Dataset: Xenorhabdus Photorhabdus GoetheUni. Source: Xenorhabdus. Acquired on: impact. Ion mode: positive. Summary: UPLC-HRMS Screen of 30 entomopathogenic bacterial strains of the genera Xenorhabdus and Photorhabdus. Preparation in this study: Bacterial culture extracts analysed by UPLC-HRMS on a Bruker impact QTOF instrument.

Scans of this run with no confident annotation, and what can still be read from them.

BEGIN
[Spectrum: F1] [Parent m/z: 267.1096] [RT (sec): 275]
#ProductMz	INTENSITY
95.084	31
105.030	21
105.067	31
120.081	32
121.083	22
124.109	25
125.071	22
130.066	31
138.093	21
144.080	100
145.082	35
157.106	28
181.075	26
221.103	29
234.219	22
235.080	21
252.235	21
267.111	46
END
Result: Neutral losses: CH4O to 235.080, CH2O2 to 221.103. Formula: undetermined. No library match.

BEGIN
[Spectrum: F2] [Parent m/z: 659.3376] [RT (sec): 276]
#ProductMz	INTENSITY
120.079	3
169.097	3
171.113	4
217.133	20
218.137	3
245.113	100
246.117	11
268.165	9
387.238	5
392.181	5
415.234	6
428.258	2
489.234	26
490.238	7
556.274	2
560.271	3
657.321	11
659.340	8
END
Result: [M+H]+ of C32H46N6O9; probably CC(NC(=O)C(N)C(C)C)C(=O)N1CCCC1C(=O)NC(Cc1ccccc1)C(=O)N1CCCC1C(=O)NC(CCC(=O)O)C(=O)O or a near isomer. Class: Carboxylic acids and derivatives.
Possible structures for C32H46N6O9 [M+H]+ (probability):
  CC(NC(=O)C(N)C(C)C)C(=O)N1CCCC1C(=O)NC(Cc1ccccc1)C(=O)N1CCCC1C(=O)NC(CCC(=O)O)C(=O)O: 0.79
  not listed: 0.21
Annotated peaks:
  659.340 C32H47N6O9+ precursor
  217.133 C13H17N2O+

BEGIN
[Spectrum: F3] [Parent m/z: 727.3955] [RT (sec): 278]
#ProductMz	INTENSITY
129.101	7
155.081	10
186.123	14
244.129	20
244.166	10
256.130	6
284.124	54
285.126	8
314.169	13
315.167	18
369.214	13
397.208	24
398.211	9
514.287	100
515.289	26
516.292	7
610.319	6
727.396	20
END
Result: Best ion formula, uncertain: C32H55N8O11+.
Annotated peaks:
  727.396 C32H55N8O11+ precursor
  244.166 C16H22NO+
  155.081 C7H11N2O2+
  129.101 C6H13N2O+

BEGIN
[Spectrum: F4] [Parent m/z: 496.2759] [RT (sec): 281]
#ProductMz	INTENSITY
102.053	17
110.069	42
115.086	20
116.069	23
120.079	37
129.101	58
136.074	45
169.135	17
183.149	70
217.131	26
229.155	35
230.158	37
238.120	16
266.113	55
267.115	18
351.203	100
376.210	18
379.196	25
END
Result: C23H38N5O7+; most likely C23H37N5O7 as [M+H]+. No structure assigned. Class: Polypeptides. This scan alone may not settle the call.
Possible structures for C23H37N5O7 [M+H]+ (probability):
  CCC(C)C(NC(=O)C1CCCN1C(=O)CNC(=O)C1CCC(=O)N1)C(=O)NC(C(=O)O)C(C)C (in silico): 0.12
  CC(C)CC(NC(=O)C1CCCN1C(=O)CNC(=O)C1CCC(=O)N1)C(=O)NC(C(=O)O)C(C)C (in silico): 0.03
  not listed: 0.85
Annotated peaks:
  379.196 C18H27N4O5+ (C5H11NO2 lost)
  238.120 C16H16NO+
  230.158 C9H20N5O2+
  217.131 C13H17N2O+
  183.149 C10H19N2O+
  136.074 C8H10NO+
  129.101 C6H13N2O+
  120.079 C8H10N+
  116.069 C5H10NO2+
  115.086 C5H11N2O+
  110.069 C5H8N3+

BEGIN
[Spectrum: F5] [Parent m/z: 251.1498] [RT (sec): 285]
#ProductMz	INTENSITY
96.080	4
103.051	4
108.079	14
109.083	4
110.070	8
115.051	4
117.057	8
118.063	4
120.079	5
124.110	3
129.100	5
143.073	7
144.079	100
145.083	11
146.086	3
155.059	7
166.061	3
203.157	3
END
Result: Tentative formulas, best first: C12H19N4O2+ (score 0.20, explains 87%). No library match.

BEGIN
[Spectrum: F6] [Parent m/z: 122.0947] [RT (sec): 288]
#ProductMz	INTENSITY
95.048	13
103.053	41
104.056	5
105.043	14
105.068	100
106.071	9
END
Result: Neutral losses: NH3 to 105.068. Tentative formulas, best first: C8H12N+ (score 0.55, explains 31%). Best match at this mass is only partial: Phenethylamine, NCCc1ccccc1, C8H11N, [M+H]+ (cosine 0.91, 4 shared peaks).

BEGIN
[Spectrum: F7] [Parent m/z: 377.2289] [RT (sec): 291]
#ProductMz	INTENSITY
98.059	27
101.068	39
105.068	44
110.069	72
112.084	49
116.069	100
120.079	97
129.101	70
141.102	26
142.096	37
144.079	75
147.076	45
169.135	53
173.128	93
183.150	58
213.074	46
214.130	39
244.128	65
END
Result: Small ions: 116.069 C5H10NO2+, 101.068 C4H9N2O+. Formula: undetermined. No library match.

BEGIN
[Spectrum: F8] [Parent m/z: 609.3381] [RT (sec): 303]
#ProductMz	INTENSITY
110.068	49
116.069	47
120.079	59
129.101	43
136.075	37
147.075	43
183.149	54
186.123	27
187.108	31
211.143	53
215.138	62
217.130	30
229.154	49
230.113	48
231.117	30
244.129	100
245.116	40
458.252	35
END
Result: Small ions: 116.069 C5H10NO2+. Formula: undetermined. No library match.

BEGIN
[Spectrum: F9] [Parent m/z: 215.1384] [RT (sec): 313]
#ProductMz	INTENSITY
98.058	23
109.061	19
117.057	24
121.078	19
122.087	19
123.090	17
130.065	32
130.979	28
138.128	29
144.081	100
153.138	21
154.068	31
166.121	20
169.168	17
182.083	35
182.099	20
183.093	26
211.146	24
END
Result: Small ions: 153.138 C9H17N2+. Formula: undetermined. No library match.

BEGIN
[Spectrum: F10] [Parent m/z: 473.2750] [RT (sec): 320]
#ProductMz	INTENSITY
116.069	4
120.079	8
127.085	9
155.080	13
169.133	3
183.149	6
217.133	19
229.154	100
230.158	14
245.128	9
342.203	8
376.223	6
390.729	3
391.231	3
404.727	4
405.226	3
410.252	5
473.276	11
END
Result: C25H37N4O5+; most likely C25H36N4O5 as [M+H]+. No structure assigned. Class: Polypeptides. This scan alone may not settle the call.
Possible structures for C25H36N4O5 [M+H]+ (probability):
  CCC(C)C(NC(=O)C1CCCN1C(=O)C(Cc1ccccc1)NC(=O)C1CCCN1)C(=O)O (in silico): 0.17
  CC(C)CC(NC(=O)C1CCCN1C(=O)C(Cc1ccccc1)NC(=O)C1CCCN1)C(=O)O (in silico): 0.03
  not listed: 0.80
Annotated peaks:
  473.276 C25H37N4O5+ precursor
  217.133 C13H17N2O+
  183.149 C10H19N2O+
  155.080 C7H11N2O2+
  127.085 C6H11N2O+
  120.079 C8H10N+
  116.069 C5H10NO2+

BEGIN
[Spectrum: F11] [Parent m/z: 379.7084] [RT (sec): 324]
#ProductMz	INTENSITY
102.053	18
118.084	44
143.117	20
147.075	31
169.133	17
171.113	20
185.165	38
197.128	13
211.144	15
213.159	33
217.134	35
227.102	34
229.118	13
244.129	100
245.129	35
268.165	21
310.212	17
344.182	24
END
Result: Small ions: 118.084 C5H12NO2+, 102.053 C4H8NO2+. Formula: undetermined. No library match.

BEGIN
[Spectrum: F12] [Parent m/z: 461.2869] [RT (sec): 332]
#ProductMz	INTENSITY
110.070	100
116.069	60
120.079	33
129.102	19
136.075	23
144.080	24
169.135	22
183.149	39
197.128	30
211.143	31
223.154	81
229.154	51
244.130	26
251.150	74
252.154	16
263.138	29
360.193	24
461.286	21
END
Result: Small ions: 116.069 C5H10NO2+. Formula: undetermined. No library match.

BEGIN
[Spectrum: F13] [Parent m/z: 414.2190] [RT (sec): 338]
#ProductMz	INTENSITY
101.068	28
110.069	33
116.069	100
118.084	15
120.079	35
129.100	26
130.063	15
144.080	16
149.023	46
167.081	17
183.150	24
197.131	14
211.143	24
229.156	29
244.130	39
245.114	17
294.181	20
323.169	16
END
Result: Small ions: 118.084 C5H12NO2+, 116.069 C5H10NO2+, 101.068 C4H9N2O+. Tentative formulas, best first: C23H32N3O2S+ (score 0.18, explains 95%). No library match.

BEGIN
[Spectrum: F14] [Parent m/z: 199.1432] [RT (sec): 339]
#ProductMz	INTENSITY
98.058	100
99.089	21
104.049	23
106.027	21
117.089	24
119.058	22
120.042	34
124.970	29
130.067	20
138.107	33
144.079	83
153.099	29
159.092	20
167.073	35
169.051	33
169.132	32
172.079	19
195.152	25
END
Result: Neutral losses: CH2O to 169.132. Formula: undetermined. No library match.

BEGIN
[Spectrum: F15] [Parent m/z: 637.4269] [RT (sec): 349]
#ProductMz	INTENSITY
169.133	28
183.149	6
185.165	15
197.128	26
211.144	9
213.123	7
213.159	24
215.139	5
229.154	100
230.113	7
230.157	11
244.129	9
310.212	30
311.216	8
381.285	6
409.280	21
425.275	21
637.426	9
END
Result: C32H57N6O7+; most likely C32H56N6O7 as [M+H]+. No structure assigned.
Annotated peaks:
  637.426 C32H57N6O7+ precursor
  425.275 C21H37N4O5+
  409.280 C21H37N4O4+
  213.159 C11H21N2O2+
  213.123 C10H17N2O3+
  211.144 C11H19N2O2+
  185.165 C10H21N2O+
  183.149 C10H19N2O+
  169.133 C9H17N2O+

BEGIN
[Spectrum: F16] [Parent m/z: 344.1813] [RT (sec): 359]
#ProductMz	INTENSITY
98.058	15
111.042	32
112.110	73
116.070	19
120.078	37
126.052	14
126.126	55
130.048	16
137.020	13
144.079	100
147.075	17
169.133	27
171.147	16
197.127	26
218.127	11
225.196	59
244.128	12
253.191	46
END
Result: Small ions: 126.126 C8H16N+, 116.070 C5H10NO2+, 112.110 C7H14N+. Tentative formulas, best first: C15H26N3O6+ (score 0.08, explains 93%). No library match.

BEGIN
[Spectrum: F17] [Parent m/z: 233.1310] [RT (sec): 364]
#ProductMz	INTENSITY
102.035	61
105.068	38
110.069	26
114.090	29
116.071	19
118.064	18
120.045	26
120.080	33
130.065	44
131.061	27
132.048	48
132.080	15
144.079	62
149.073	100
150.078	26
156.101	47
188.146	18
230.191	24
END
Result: Best ion formula, uncertain: C10H21N2O2S+. The call may need more than this one scan.
Annotated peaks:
  156.101 C8H14NO2+ (C2H7NS lost)
  149.073 C5H13N2OS+ (C5H8O lost)
  132.080 C9H10N+ (CH11NO2S lost)
  132.048 C5H10NOS+ (C5H11NO lost)
  131.061 C5H11N2S+ (C5H10O2 lost)
  120.080 C8H10N+ (C2H11NO2S lost)
  120.045 C4H10NOS+ (C6H11NO lost)
  118.064 C8H8N+ (C2H13NO2S lost)
  116.071 C5H10NO2+ (C5H11NS lost)
  114.090 C6H12NO+ (C4H9NOS lost)
  105.068 C8H9+ (C2H12N2O2S lost)
  102.035 C4H8NS+ (C6H13NO2 lost)

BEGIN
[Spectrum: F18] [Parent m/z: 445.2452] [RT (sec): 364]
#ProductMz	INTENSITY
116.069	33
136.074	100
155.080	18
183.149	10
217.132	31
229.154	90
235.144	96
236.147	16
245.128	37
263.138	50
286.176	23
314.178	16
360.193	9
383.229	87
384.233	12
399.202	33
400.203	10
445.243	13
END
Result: Neutral losses: C2H6O to 399.202. Small ions: 116.069 C5H10NO2+. Formula: undetermined. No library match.

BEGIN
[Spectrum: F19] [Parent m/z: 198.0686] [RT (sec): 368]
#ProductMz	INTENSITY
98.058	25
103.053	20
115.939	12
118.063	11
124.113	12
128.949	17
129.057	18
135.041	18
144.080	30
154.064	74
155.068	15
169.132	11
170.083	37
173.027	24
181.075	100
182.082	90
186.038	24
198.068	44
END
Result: Formula: undetermined. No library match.

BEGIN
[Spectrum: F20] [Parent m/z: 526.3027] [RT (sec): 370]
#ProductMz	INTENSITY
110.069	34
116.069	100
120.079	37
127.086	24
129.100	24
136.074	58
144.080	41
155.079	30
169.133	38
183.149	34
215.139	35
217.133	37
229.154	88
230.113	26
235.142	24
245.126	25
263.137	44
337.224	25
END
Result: Small ions: 116.069 C5H10NO2+. Formula: undetermined. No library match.

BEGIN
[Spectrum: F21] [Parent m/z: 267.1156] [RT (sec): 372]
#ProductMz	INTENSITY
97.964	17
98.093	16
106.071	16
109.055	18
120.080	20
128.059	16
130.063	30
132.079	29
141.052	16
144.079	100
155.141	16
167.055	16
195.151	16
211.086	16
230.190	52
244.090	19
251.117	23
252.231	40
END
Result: Formula: undetermined. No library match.

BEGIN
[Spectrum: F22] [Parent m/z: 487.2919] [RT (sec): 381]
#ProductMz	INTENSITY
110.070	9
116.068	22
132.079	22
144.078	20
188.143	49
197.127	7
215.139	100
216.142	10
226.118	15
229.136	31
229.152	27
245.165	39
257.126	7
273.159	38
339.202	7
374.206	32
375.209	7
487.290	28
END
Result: C26H39N4O5+; most likely C26H38N4O5 as [M+H]+. No structure assigned.
Annotated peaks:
  487.290 C26H39N4O5+ precursor
  273.159 C16H21N2O2+
  257.126 C15H17N2O2+
  245.165 C15H21N2O+
  229.152 C11H21N2O3+
  197.127 C10H17N2O2+
  188.143 C13H18N+
  132.079 C9H10N+
  116.068 C5H10NO2+
  110.070 C5H8N3+

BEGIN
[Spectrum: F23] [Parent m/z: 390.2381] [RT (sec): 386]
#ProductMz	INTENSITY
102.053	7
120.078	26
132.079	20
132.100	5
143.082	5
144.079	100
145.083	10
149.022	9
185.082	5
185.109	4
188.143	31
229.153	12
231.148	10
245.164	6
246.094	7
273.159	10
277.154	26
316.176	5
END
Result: Best ion formula, uncertain: C21H32N3O4+.
Annotated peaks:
  273.159 C16H21N2O2+ (C5H11NO2 lost)
  245.164 C15H21N2O+ (C6H11NO3 lost)
  231.148 C14H19N2O+ (C7H13NO3 lost)
  229.153 C11H21N2O3+ (C10H11NO lost)
  188.143 C13H18N+
  149.022 C8H5O3+
  143.082 C6H11N2O2+
  132.100 C6H14NO2+
  132.079 C9H10N+
  120.078 C8H10N+
  102.053 C4H8NO2+

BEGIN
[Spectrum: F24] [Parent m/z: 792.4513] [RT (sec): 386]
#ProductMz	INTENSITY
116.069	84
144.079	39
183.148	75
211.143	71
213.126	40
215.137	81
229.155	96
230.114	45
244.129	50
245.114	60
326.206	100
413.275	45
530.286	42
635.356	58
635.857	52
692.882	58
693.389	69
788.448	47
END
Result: Best ion formula, uncertain: C40H63N7NaO8+. Another ion of the same compound would help confirm this.
Annotated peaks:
  213.126 C15H17O+
  183.148 C10H19N2O+
  116.069 C5H10NO2+

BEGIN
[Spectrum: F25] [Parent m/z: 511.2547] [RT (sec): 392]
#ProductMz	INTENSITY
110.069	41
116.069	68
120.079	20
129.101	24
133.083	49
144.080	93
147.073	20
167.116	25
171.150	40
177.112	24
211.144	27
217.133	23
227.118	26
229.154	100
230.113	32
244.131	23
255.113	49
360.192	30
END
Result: C27H35N4O6+; most likely C27H34N4O6 as [M+H]+. No structure assigned. This scan alone may not settle the call.
Annotated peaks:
  244.131 C15H18NO2+
  229.154 C11H21N2O3+
  227.118 C14H15N2O+
  217.133 C13H17N2O+
  167.116 C9H15N2O+
  147.073 C5H11N2O3+
  129.101 C6H13N2O+
  120.079 C8H10N+
  116.069 C5H10NO2+
  110.069 C5H8N3+
